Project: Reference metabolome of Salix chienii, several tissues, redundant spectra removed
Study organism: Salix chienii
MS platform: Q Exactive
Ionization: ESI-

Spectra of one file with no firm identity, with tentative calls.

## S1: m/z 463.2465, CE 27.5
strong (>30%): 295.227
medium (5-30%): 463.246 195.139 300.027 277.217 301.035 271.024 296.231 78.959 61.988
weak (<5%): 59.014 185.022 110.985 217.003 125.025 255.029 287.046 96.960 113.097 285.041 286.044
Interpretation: C22H40O8P-; most likely C22H41O8P as [M-H]-. No structure assigned. Class: Glycerophospholipids. (p = 0.81).
Assigned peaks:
463.246 = C22H40O8P- (precursor)
295.227 = C18H31O3-
277.217 = C18H29O2-
195.139 = C12H19O2-
185.022 = C4H10O6P-
110.985 = CH4O4P-
78.959 = O3P-
59.014 = C2H3O2-
Chance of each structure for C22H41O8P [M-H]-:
0.17 CCCCCC1OC1CC=CCCCCCCCC(=O)OCC(O)COP(=O)(O)OC (in silico)
0.03 CCCCCC(O)C=CC=CCCCCCCCC(=O)OC(CO)COP(=O)(O)OC (in silico)
0.80 something else

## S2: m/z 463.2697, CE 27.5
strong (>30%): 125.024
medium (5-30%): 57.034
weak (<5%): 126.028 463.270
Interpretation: Best ion formula, uncertain: C26H39O7-. (p = 0.81).
Assigned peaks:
463.270 = C26H39O7- (precursor)
125.024 = C6H5O3-
57.034 = C3H5O-

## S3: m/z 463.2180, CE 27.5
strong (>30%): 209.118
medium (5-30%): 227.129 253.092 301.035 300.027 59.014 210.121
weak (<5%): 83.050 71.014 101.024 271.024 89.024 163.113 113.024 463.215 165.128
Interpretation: C21H35O11-; most likely C21H36O11 as [M-H]-. No structure assigned. (p = 0.85).
Assigned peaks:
463.215 = C21H35O11- (precursor)
253.092 = C9H17O8-
227.129 = C12H19O4-
209.118 = C12H17O3-
101.024 = C4H5O3-
83.050 = C5H7O-
71.014 = C3H3O2-
59.014 = C2H3O2-

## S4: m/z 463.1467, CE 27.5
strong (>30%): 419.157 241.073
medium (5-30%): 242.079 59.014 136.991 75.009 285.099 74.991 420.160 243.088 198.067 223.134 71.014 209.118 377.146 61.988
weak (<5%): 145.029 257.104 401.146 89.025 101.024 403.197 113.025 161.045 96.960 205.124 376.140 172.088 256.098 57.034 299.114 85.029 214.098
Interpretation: C20H23N4O9-; most likely C20H24N4O9 as [M-H]-. No structure assigned. (p = 0.80).
Assigned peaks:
419.157 = C19H23N4O7-
377.146 = C17H21N4O6-
243.088 = C11H15O6-
223.134 = C13H19O3-
209.118 = C12H17O3-
198.067 = C11H8N3O-
145.029 = C9H5O2-
75.009 = C2H3O3-
71.014 = C3H3O2-
59.014 = C2H3O2-

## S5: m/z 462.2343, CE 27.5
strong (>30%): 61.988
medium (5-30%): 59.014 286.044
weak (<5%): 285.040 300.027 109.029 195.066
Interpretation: Low-mass fragments fit 59.014 C2H3O2-. Tentative formulas, best first: C21H36NO10- 0.84.

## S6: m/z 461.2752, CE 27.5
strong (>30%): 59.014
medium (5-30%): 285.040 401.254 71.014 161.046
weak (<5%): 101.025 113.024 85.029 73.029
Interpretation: Best ion formula, uncertain: C23H41O9-. (p = 0.83).
Assigned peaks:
401.254 = C21H37O7-
161.046 = C6H9O5-
101.025 = C4H5O3-
71.014 = C3H3O2-
59.014 = C2H3O2-

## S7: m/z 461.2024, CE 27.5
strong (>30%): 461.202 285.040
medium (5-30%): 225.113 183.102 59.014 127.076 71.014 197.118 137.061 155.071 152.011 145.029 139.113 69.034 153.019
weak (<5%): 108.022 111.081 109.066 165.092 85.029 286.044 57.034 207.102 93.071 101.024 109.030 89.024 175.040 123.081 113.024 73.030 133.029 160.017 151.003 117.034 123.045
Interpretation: C21H33O11-; most likely C21H34O11 as [M-H]-. No structure assigned. (p = 0.93).
Assigned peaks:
461.202 = C21H33O11- (precursor)
225.113 = C12H17O4-
197.118 = C11H17O3-
183.102 = C10H15O3-
175.040 = C10H7O3-
165.092 = C10H13O2-
155.071 = C8H11O3-
153.019 = C7H5O4-
152.011 = C7H4O4-•
145.029 = C9H5O2-
139.113 = C9H15O-
137.061 = C8H9O2-
133.029 = C8H5O2-
127.076 = C7H11O2-
123.081 = C8H11O-
123.045 = C7H7O2-
117.034 = C8H5O-
113.024 = C5H5O3-
111.081 = C7H11O-
109.066 = C7H9O-
109.030 = C6H5O2-
108.022 = C6H4O2-•
101.024 = C4H5O3-
93.071 = C7H9-
89.024 = C3H5O3-
85.029 = C4H5O2-
73.030 = C3H5O2-
71.014 = C3H3O2-
69.034 = C4H5O-
59.014 = C2H3O2-
57.034 = C3H5O-

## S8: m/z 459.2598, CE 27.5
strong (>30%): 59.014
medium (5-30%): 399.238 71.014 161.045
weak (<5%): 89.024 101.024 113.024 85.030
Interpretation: C23H39O9-; most likely C23H40O9 as [M-H]-. No structure assigned. (p = 0.74).
Assigned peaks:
161.045 = C6H9O5-
101.024 = C4H5O3-
89.024 = C3H5O3-
71.014 = C3H3O2-
59.014 = C2H3O2-

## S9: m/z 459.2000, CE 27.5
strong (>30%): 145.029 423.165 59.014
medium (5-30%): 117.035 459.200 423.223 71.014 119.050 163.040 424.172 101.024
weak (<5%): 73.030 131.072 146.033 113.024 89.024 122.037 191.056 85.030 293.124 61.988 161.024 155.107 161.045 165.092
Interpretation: Mass differences fit HCl to 423.223. Low-mass fragments fit 101.024 C4H5O3-, 71.014 C3H3O2-, 59.014 C2H3O2-.

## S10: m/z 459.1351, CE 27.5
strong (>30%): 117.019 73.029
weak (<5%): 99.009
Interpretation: Best ion formula, uncertain: C16H27O15-. (p = 0.76).
Assigned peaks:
117.019 = C4H5O4-
99.009 = C4H3O3-
73.029 = C3H5O2-

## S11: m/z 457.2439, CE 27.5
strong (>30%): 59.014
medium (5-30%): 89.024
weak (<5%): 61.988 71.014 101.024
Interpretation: C23H37O9-; most likely C23H38O9 as [M-H]-. No structure assigned. (p = 0.78).
Assigned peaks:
89.024 = C3H5O3-
71.014 = C3H3O2-
59.014 = C2H3O2-

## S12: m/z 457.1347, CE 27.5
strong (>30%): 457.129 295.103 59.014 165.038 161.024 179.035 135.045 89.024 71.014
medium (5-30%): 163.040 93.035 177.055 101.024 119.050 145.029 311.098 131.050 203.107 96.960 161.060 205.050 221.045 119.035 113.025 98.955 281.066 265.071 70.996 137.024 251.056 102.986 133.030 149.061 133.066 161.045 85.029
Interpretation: Mass differences fit C12H20O10 to 133.030. Low-mass fragments fit 113.025 C5H5O3-, 101.024 C4H5O3-, 89.024 C3H5O3-, 85.029 C4H5O2-, 71.014 C3H3O2-, 59.014 C2H3O2-. Commonly read as 113.025 (hexuronic acid or hexose fragment), 89.024 (lactate), though other structures fit.

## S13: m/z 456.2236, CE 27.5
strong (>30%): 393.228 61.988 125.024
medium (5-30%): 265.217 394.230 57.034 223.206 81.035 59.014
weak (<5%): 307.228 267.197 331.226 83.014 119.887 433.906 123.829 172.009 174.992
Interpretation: Best ion formula, uncertain: C22H34NO9-. (p = 0.54).
Assigned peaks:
265.217 = C17H29O2-
125.024 = C6H5O3-
81.035 = C5H5O-
59.014 = C2H3O2-
57.034 = C3H5O-

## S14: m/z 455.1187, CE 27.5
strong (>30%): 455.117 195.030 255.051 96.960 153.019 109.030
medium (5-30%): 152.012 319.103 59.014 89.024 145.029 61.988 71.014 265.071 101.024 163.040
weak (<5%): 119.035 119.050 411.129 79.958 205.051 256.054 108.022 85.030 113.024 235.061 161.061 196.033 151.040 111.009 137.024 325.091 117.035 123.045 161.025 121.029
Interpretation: Low-mass fragments fit 101.024 C4H5O3-, 89.024 C3H5O3-, 71.014 C3H3O2-, 59.014 C2H3O2-. Tentative formulas, best first: C24H23O7S- 0.10.

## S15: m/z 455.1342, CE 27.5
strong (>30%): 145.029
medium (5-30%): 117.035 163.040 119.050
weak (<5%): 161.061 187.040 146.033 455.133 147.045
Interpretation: [M-H]- of C24H24O9; a weak lead is O=C(C=Cc1ccccc1)OCC1OC(OC(=O)C=Cc2ccc(O)cc2)C(O)C(O)C1O or something close to it. Class: Cinnamic acids and derivatives. (p = 0.53).
Assigned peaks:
455.133 = C24H23O9- (precursor)
187.040 = C11H7O3-
163.040 = C9H7O3-
161.061 = C10H9O2-
145.029 = C9H5O2-
119.050 = C8H7O-
117.035 = C8H5O-
Chance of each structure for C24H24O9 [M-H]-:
0.12 1-O-Cinnamoyl-6-O-p-coumaroyl-b-glucopyranose, O=C(C=Cc1ccc(O)cc1)OCC1OC(OC(=O)C=Cc2ccccc2)C(O)C(O)C1O
0.10 O=C(C=Cc1ccccc1)OC1OC(CO)C(O)C(O)C1OC(=O)C=Cc1ccc(O)cc1 (in silico)
0.03 O=C(C=Cc1ccccc1)OCC1OC(OC(=O)C=Cc2ccc(O)cc2)C(O)C(O)C1O
0.75 something else

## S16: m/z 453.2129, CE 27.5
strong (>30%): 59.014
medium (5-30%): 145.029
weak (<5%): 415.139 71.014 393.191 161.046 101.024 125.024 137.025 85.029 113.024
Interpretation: Best ion formula, uncertain: C23H33O9-. (p = 0.63).
Assigned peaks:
145.029 = C9H5O2-
59.014 = C2H3O2-
